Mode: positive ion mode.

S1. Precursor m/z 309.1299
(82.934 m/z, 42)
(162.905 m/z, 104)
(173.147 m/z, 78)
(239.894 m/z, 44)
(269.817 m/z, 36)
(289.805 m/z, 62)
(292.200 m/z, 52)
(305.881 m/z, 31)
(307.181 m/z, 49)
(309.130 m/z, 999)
Best ion formula, uncertain: C14H22NaO6+. This ion alone may not settle the call. It comes off at 529 s.

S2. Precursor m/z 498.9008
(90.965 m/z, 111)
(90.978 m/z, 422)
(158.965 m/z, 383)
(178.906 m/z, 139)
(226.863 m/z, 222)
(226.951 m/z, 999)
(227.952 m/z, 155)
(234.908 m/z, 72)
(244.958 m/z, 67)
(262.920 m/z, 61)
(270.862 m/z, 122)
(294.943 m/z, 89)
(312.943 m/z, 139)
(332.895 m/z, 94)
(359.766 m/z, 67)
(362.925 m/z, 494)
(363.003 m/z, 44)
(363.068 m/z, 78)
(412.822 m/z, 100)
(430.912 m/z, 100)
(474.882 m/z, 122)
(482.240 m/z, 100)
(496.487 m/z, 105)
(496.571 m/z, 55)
Reads as inorganic or metal-containing ion. (p = 0.80). It comes off at 598 s.

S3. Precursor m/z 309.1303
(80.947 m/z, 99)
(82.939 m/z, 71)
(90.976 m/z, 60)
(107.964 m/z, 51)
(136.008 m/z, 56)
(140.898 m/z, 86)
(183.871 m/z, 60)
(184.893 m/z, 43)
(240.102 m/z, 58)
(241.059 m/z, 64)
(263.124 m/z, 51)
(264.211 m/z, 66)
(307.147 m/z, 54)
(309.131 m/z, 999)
Best ion formula, uncertain: C14H22NaO6+. This ion alone may not settle the call. It comes off at 561 s.

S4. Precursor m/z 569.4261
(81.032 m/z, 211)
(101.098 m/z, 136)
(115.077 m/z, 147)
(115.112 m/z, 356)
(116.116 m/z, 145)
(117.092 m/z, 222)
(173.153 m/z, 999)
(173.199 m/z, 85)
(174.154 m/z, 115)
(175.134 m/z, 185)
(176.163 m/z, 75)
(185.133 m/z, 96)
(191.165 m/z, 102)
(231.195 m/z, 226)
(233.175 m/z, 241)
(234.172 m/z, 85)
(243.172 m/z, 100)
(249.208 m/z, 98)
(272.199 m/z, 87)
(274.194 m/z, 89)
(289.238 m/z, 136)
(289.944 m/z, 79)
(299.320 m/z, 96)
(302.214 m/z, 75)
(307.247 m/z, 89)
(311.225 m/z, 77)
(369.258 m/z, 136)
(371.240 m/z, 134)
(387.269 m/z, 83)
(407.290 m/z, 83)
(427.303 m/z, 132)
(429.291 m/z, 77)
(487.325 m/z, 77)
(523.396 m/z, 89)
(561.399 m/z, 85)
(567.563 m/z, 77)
Best ion formula, uncertain: C29H61O10+. (p = 0.59). It comes off at 511 s.
Peak formulas, by exact mass: 81.032 = C5H5O+; 101.098 = C6H13O+; 115.077 = C6H11O2+; 115.112 = C7H15O+; 117.092 = C6H13O2+; 173.153 = C10H21O2+; 175.134 = C9H19O3+; 185.133 = C14H17+; 191.165 = C10H23O3+; 231.195 = C13H27O3+; 233.175 = C12H25O4+; 243.172 = C17H23O+; 249.208 = C13H29O4+; 289.238 = C16H33O4+; 307.247 = C16H35O5+; 311.225 = C18H31O4+

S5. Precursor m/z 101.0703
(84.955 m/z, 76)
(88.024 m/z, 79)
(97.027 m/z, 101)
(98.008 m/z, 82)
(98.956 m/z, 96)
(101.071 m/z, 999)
Best ion formula, uncertain: C4H9N2O+. It comes off at 599 s.

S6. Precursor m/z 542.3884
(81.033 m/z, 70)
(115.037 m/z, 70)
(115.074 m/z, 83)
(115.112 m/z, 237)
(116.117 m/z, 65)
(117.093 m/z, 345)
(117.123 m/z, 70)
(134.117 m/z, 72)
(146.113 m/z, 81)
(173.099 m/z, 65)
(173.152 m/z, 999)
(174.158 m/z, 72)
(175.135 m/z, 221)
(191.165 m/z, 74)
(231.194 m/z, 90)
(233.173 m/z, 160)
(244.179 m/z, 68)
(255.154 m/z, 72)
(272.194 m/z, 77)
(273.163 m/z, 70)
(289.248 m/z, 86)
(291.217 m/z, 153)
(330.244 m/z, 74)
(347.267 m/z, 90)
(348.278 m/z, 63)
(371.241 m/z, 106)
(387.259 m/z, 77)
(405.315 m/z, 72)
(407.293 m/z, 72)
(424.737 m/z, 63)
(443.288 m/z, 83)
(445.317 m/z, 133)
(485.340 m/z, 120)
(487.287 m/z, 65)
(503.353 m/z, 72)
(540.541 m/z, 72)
Fragments with one fitting formula: 134.117 C6H16NO2+, 117.093 C6H13O2+. It comes off at 502 s.

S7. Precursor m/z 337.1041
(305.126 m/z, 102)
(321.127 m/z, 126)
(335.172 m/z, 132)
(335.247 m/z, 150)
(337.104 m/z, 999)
Best ion formula, uncertain: C18H18NaO5+. This ion alone may not settle the call. It comes off at 566 s.

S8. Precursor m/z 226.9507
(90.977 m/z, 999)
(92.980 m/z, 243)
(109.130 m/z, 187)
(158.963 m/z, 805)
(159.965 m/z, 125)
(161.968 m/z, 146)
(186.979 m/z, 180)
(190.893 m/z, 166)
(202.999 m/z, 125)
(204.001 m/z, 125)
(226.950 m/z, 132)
Reads as inorganic or metal-containing ion. (p = 0.80). It comes off at 593 s.

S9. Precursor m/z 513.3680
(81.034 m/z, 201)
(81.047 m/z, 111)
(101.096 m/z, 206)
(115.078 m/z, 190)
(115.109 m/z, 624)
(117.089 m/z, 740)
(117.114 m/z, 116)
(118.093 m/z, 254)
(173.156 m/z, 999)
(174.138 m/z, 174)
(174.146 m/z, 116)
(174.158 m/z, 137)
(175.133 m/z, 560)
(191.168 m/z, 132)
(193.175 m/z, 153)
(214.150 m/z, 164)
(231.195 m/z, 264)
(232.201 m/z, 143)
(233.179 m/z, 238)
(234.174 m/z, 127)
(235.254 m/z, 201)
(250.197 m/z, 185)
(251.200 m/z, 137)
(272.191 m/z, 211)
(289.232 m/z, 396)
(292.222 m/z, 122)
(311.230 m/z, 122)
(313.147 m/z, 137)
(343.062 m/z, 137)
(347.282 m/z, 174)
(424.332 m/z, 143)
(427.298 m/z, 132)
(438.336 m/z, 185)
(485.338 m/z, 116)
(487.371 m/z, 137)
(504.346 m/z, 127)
Mass differences fit C2H4 to 485.338, C2H5NO2 to 438.336. Fragments with one fitting formula: 117.114 C4H13N4+. It comes off at 488 s.

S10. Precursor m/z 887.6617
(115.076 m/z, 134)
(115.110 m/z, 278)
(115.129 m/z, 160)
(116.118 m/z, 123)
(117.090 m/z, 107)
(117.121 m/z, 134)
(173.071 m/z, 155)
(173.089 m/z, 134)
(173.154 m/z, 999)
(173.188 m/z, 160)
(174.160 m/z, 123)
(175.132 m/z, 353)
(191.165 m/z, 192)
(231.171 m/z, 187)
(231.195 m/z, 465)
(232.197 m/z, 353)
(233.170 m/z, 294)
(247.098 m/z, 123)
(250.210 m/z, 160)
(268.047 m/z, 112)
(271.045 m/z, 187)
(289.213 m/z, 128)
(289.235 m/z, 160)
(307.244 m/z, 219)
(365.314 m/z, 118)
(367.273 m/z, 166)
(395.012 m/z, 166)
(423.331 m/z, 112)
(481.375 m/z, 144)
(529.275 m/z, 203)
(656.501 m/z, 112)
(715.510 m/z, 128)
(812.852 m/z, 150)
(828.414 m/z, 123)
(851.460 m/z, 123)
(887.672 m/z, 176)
Fragments with one fitting formula: 173.188 C11H25O+, 116.118 C5H14N3+. It comes off at 467 s.

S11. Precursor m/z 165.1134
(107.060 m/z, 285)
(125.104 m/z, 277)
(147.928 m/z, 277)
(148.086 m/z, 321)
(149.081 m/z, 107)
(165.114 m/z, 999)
Ion C8H13N4+, likely [M+H]+ of C8H12N4; structure open. (p = 0.89). It comes off at 597 s.
Structure candidates for C8H12N4 [M+H]+, most likely first: N'-(4-hydrazinylphenyl)ethanimidamide, CC(N)=Nc1ccc(NN)cc1 (14%); C=c1[nH]c(CN)nc1=CC=NC (4%); 2-methyl-5,6,7,8-tetrahydropyrido[2,3-d]pyrimidin-5-amine, Cc1ncc2c(n1)NCCC2N (3%); other (79%)
Peak formulas, by exact mass: 107.060 = C6H7N2+ (C2H6N2 lost); 148.086 = C8H10N3+ (NH3 lost); 149.081 = C7H9N4+ (CH4 lost); 165.114 = C8H13N4+ precursor

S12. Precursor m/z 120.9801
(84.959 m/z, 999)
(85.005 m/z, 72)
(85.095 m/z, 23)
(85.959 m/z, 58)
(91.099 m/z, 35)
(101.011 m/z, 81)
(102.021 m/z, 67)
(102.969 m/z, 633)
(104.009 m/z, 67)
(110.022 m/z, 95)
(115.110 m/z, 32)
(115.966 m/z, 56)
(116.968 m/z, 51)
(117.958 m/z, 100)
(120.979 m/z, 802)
Mass differences fit H2O to 102.969, 2 H2O to 84.959. It comes off at 600 s.

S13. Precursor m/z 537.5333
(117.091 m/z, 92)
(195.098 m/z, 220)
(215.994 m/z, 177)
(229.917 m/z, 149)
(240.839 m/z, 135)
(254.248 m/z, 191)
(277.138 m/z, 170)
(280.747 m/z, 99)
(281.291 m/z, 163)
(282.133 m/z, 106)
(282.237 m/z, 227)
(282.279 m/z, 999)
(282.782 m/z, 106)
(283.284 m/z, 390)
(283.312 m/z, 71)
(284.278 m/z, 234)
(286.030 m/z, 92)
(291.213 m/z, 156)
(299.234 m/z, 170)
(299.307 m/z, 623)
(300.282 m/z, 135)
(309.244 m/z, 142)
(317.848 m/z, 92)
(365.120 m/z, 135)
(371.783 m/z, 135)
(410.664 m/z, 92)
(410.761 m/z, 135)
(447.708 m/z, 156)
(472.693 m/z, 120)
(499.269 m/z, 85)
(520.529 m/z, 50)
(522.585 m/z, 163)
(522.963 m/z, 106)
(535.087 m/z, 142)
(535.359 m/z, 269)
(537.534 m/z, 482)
Ion formula C34H69N2O2+; adduct and structure open. This scan alone may not settle the call. It comes off at 529 s.

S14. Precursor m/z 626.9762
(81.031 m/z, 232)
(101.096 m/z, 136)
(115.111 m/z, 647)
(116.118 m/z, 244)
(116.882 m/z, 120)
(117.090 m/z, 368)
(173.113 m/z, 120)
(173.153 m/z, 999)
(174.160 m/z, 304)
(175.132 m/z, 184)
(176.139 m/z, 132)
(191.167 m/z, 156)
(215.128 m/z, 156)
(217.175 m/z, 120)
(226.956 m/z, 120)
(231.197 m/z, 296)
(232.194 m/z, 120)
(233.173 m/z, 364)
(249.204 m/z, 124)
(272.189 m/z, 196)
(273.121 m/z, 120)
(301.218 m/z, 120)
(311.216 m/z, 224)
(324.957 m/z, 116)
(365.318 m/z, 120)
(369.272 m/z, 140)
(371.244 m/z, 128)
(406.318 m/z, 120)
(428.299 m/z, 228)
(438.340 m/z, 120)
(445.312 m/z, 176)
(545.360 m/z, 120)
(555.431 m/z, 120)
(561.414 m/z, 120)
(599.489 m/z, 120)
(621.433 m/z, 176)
Fragments with one fitting formula: 174.160 C8H20N3O+, 116.118 C5H14N3+. It comes off at 532 s.

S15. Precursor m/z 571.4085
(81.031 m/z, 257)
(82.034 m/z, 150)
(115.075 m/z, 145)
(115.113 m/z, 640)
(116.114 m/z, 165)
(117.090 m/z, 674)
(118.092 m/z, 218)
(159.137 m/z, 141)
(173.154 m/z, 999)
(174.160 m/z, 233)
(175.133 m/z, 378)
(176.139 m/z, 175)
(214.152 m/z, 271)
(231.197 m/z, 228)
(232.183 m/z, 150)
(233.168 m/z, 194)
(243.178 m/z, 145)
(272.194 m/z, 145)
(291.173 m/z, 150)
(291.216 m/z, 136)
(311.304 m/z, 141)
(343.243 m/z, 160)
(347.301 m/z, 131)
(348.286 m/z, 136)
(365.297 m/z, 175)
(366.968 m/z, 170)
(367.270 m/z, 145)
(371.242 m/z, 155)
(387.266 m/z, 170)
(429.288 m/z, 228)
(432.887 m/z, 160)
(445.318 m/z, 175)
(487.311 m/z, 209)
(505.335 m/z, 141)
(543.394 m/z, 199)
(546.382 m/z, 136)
Ranked ion formulas (unconfirmed): C34H55N2O5+ (79% of fragment height). It comes off at 510 s.

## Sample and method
Organism: Homo sapiens
Instrument: maXis
Sample metadata: time: Week 5; method: reverse phase C18, positive ESI, Maxis Impact II; clinical group: healthy; material: skin swab, upper back
Project: Lululemon clothes study
MassIVE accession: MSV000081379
